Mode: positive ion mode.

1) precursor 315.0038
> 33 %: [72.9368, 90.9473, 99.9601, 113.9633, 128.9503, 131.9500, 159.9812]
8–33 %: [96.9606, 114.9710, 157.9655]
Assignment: Likely inorganic or metal-containing ion. (p = 0.80). Eluted at 89 s.

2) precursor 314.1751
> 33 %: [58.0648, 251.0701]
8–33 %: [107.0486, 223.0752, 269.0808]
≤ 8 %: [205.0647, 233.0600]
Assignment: The ion is C19H24NO3+. Much of the strong signal is not assigned to this ion. Eluted at 132 s.

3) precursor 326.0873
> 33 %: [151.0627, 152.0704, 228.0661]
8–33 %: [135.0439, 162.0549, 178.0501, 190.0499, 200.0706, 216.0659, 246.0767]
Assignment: C14H16NO8+; most likely C14H15NO8 as [M+H]+. No structure assigned. (p = 0.75). Eluted at 162 s.
Possible structures for C14H15NO8 [M+H]+ (probability): Pancratistatin, O=C1NC2C(O)C(O)C(O)C(O)C2c2cc3c(c(O)c21)OCO3 (0.46) | none of these (0.54)
Peaks: 200.0706 = C12H10NO2+ | 190.0499 = C10H8NO3+ | 178.0501 = C9H8NO3+ | 162.0549 = C9H8NO2+ | 152.0704 = C8H10NO2+ | 151.0627 = C8H9NO2+• | 135.0439 = C8H7O2+

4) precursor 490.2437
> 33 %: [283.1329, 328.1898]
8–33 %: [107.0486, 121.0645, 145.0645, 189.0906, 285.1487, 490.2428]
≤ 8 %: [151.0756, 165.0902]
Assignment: Best ion formula, uncertain: C26H36NO8+. (p = 0.74). Eluted at 171 s.
Peaks: 490.2428 = C26H36NO8+ (precursor) | 328.1898 = C20H26NO3+ | 285.1487 = C18H21O3+ | 283.1329 = C18H19O3+ | 189.0906 = C12H13O2+ | 165.0902 = C10H13O2+ | 151.0756 = C9H11O2+ | 145.0645 = C10H9O+ | 121.0645 = C8H9O+ | 107.0486 = C7H7O+

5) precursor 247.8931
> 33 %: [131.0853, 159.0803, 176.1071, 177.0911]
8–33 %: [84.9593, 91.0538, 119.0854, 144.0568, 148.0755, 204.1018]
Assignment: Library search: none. No confident formula. Eluted at 146 s.

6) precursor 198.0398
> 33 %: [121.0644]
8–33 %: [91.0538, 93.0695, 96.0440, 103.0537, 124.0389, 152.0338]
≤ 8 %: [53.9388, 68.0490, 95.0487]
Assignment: C8H8NO5+; most likely C8H7NO5 as [M+H]+. No structure assigned. Much of the strong signal is not assigned to this ion. Eluted at 70 s.

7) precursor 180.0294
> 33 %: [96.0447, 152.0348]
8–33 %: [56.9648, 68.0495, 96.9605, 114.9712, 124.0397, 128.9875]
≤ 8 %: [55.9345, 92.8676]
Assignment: Best ion formula, uncertain: C8H6NO4+. The call may need more than this one scan. (p = 0.82). Eluted at 106 s.
Possible structures for C8H5NO4 [M+H]+ (probability): 7-hydroxy-4H-1,4-benzoxazine-2,3-dione, O=c1[nH]c2ccc(O)cc2oc1=O (0.21) | none of these (0.79)
Peaks: 124.0397 = C6H6NO2+ (loss of C2O2) | 96.0447 = C5H6NO+ (loss of C3O3)

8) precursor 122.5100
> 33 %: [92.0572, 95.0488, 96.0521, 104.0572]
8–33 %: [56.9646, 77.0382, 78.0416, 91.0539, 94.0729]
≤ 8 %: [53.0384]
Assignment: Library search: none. No confident formula. Eluted at 72 s.

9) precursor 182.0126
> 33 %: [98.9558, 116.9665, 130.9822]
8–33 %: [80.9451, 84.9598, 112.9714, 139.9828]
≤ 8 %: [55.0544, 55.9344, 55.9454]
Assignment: Likely inorganic or metal-containing ion. (p = 0.65). Eluted at 99 s.

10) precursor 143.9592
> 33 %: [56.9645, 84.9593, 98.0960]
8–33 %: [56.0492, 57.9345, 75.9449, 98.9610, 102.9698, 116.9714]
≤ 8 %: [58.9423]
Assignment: Likely inorganic or metal-containing ion. (p = 0.80). Eluted at 76 s.

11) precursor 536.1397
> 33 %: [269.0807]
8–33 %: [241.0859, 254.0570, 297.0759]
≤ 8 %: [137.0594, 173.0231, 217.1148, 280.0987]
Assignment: Best ion formula, uncertain: C24H26NO13+. (p = 0.73). Eluted at 114 s.
Peaks: 297.0759 = C17H13O5+ | 269.0807 = C16H13O4+ | 254.0570 = C15H10O4+• | 241.0859 = C15H13O3+ | 137.0594 = C8H9O2+

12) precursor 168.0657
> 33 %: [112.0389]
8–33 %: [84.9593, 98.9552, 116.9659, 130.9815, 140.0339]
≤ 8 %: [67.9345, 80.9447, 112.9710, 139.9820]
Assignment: Best ion formula, uncertain: C8H10NO3+. (p = 0.68). Eluted at 166 s.
Peaks: 140.0339 = C6H6NO3+ (loss of C2H4) | 112.0389 = C5H6NO2+ (loss of C3H4O)

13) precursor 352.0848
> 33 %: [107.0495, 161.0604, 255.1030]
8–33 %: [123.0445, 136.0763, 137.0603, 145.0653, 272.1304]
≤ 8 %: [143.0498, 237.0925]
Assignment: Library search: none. No confident formula. By mass alone: 107.0495 C7H7O+. Eluted at 159 s.

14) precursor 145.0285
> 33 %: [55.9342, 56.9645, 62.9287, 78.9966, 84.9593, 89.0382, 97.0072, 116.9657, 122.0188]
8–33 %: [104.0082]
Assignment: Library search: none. No confident formula. By mass alone: 89.0382 C7H5+. Eluted at 85 s.

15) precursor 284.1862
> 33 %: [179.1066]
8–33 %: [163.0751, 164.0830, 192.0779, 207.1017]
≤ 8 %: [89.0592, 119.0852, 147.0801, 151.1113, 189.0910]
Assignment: C15H26NO4+; most likely C15H22O4 as [M+NH4]+. No structure assigned. (p = 0.89). Eluted at 169 s.
Peaks: 207.1017 = C12H15O3+ (loss of C3H11NO) | 189.0910 = C12H13O2+ (loss of C3H13NO2) | 179.1066 = C11H15O2+ | 164.0830 = C10H12O2+• | 151.1113 = C10H15O+ | 147.0801 = C10H11O+ | 119.0852 = C9H11+

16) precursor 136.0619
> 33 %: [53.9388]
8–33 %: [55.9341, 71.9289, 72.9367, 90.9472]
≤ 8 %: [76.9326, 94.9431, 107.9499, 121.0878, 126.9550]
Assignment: Best ion formula, uncertain: C5H6N5+. Much of the strong signal is not assigned to this ion. Eluted at 164 s.

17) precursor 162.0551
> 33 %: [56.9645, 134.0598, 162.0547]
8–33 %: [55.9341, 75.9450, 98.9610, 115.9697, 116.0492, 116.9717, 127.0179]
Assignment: The ion is C9H8NO2+. Eluted at 83 s.

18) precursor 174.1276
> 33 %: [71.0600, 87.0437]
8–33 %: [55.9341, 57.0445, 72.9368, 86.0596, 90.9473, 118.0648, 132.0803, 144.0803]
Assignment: Best ion formula, uncertain: C12H16N+. Much of the strong signal is not assigned to this ion. Eluted at 68 s.

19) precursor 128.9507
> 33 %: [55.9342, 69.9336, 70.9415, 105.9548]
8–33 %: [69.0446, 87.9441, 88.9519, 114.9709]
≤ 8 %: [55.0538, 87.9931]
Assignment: Likely inorganic or metal-containing ion. (p = 0.80). Eluted at 142 s.

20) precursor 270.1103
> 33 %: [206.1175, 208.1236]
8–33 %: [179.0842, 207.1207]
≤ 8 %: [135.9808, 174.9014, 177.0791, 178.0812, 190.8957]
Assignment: The ion is C14H17NNaO3+. Another ion of the same compound would help confirm this. Eluted at 145 s.

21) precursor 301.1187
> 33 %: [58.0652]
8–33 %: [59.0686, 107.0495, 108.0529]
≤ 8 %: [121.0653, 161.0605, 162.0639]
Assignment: Best ion formula, uncertain: C16H17N2O4+. (p = 0.54). Eluted at 159 s.
Peaks: 107.0495 = C7H7O+ | 58.0652 = C3H8N+

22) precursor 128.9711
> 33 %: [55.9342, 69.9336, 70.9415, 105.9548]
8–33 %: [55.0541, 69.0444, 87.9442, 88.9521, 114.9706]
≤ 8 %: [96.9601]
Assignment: Likely inorganic or metal-containing ion. (p = 0.80). Eluted at 163 s.

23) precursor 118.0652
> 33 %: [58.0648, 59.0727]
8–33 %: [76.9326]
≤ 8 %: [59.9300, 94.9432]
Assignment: The ion is C8H8N+. Eluted at 118 s.

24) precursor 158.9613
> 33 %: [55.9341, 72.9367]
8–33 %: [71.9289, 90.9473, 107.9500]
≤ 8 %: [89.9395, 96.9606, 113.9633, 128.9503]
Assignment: Likely inorganic or metal-containing ion. (p = 0.80). Eluted at 128 s.

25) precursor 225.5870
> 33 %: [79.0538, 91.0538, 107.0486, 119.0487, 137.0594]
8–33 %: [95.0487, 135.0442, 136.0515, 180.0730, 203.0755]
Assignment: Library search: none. No confident formula. Eluted at 163 s.

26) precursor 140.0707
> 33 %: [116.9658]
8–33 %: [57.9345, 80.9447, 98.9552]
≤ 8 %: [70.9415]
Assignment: Best ion formula, uncertain: C7H10NO2+. Another ion of the same compound would help confirm this. Much of the strong signal is not assigned to this ion. Eluted at 91 s.

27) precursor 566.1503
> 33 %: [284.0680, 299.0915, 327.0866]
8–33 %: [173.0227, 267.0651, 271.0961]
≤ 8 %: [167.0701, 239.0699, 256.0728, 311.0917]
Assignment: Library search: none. Formula candidates: C25H28NO14+ 0.88. Under C25H28NO14+: assigned ions: 327.0866 C18H15O6+, 311.0917 C18H15O5+, 299.0915 C17H15O5+, 271.0961 C16H15O4+, 267.0651 C16H11O4+, 239.0699 C15H11O3+, 167.0701 C9H11O3+. Eluted at 119 s.

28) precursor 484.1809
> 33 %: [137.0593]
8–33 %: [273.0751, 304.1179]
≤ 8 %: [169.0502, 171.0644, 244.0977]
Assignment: C22H30NO11+; most likely C22H29NO11 as [M+H]+. No structure assigned. (p = 0.85). Eluted at 125 s.
Peaks: 304.1179 = C16H18NO5+ | 273.0751 = C15H13O5+ | 171.0644 = C8H11O4+ | 137.0593 = C8H9O2+

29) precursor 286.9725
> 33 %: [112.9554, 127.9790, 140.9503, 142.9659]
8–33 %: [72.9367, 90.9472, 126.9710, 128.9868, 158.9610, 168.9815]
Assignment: Likely inorganic or metal-containing ion. (p = 0.65). Eluted at 72 s.

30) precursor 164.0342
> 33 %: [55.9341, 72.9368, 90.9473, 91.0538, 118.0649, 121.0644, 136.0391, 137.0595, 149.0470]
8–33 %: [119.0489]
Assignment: Best ion formula, uncertain: C8H6NO3+. The call may need more than this one scan. Much of the strong signal is not assigned to this ion. Eluted at 71 s.

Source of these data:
Species: Piper fimbriulatum
Method: Orbitrap ID-X, LC-MS/MS
Dataset: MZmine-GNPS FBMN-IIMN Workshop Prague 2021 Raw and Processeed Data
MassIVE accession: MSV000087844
